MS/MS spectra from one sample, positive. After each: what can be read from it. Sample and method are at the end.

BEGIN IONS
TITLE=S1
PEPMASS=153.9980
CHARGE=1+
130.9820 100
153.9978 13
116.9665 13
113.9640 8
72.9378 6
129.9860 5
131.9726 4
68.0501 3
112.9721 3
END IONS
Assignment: Reads as inorganic or metal-containing ion. Confidence 0.80. RT = 118 s

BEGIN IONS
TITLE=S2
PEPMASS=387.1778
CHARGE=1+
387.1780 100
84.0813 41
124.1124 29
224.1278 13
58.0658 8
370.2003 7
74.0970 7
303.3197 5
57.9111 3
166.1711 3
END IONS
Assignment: Small ions: 124.1124 C8H14N+, 84.0813 C5H10N+, 74.0970 C4H12N+. Often a marker: 84.0813 (lysine or pipecolate immonium); isomers are possible. No formula scored well. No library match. RT = 124 s

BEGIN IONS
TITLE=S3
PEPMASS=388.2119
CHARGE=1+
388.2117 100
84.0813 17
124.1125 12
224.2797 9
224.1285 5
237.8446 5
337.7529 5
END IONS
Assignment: Ion formula probably C22H30NO5+. Confidence 0.64. RT = 125 s.
Chance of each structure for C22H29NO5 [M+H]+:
- COc1ccccc1C1OC(=O)CC1C(=O)OCC1CCCN2CCCCC12: 0.17
- not listed: 0.83
Peak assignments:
- 84.0813: C5H10N+
- 124.1125: C8H14N+
- 224.1285: C12H18NO3+
- 388.2117: precursor

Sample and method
Instrument: Q Exactive HF
Study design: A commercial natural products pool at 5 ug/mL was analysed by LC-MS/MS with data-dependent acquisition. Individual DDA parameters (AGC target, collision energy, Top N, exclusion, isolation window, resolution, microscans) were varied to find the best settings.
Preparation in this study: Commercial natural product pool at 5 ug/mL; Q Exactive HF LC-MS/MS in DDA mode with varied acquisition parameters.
Method: DDA, isolation window setting 2
Dose: 5 ug/mL
Material: commercial natural products pool
Project: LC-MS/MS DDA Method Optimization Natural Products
Keywords: Natural compounds, Parameters, DDA
